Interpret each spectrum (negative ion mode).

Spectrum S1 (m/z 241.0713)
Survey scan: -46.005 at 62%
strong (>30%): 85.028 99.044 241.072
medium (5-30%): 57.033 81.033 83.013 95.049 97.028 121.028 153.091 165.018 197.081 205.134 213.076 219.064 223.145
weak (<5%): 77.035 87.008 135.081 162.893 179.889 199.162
Ion formula probably C11H13O6-. Retention time: 2.2 min. CE 35.

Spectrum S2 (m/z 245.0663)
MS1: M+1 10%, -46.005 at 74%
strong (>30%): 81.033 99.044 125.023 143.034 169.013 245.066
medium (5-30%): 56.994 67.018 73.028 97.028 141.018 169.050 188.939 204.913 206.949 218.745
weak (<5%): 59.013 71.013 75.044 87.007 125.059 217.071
Ion formula probably C10H13O7-. Retention time: 2.4 min. CE 35.

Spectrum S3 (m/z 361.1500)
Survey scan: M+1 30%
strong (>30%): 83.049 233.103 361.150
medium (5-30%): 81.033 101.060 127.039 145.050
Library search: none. Ranked ion formulas (unconfirmed): C17H21N4O5- (score 0.10, explains 80%). Retention time: 2.5 min. CE 35.

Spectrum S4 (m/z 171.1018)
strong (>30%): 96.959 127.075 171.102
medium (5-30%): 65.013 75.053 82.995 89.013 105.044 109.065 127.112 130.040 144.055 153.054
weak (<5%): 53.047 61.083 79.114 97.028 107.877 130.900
Ion formula probably C9H15O3-. This spectrum alone may not be enough to confirm it. The spectrum may be mixed. Retention time: 2.9 min. CE 35.

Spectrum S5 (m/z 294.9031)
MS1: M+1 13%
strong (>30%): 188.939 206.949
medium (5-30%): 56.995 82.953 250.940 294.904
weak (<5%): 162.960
Reads as inorganic or metal-containing ion. Retention time: 3.3 min. CE 35.

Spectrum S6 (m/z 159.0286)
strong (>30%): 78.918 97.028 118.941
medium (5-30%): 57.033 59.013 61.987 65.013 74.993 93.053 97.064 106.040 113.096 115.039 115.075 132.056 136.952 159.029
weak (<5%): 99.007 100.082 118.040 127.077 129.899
Ion formula probably C6H7O5-. Much of the strong signal is not assigned to this ion. The spectrum may be mixed. Retention time: 3.9 min. CE 35.

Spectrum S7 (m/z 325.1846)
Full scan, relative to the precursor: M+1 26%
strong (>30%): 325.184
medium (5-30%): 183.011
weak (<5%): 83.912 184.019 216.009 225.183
Composition C18H29O3S-; not identified further. Retention time: 4.3 min. CE 35.

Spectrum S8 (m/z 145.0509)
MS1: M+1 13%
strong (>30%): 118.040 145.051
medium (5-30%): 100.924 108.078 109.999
Ion formula probably C6H9O4-. Much of the strong signal is not assigned to this ion. Retention time: 4.6 min. CE 35.

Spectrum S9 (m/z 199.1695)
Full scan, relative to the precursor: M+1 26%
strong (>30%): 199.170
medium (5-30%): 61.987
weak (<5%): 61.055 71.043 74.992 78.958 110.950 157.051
Ion formula probably C12H23O2-. Retention time: 5.5 min. CE 35.

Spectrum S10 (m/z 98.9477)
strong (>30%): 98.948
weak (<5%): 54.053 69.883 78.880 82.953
Reads as inorganic or metal-containing ion. Retention time: 5.7 min. CE 35.

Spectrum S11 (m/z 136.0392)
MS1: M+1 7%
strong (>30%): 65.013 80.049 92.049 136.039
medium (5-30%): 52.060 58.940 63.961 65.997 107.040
Ion formula probably C7H6NO2-. Retention time: 6.1 min. CE 35.

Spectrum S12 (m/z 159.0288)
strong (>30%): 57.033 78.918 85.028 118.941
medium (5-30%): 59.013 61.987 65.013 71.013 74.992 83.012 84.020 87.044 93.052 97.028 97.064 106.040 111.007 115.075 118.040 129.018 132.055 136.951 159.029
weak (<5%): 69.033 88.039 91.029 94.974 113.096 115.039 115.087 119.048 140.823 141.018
Ion formula probably C6H7O5-. A better scan would help confirm this. Retention time: 6.6 min. CE 35.

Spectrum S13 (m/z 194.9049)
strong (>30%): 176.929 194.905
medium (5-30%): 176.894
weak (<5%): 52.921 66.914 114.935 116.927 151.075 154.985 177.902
Reads as inorganic or metal-containing ion. Retention time: 6.7 min. CE 35.

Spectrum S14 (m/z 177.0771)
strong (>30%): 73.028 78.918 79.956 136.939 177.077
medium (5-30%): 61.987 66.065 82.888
Ion formula probably C8H9N4O-. This ion alone may not settle the call. Retention time: 7.4 min. CE 35.

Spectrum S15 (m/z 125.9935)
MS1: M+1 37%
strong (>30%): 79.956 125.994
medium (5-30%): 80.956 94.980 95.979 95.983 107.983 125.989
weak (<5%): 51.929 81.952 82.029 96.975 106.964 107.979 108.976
Reads as inorganic or metal-containing ion. Retention time: 7.7 min. CE 35.

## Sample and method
Acquired on: Q Exactive
Study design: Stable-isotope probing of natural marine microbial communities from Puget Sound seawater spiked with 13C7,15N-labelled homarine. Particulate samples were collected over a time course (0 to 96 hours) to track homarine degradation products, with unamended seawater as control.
Method: HILIC negative mode DDA
Run type: pooled QC
Run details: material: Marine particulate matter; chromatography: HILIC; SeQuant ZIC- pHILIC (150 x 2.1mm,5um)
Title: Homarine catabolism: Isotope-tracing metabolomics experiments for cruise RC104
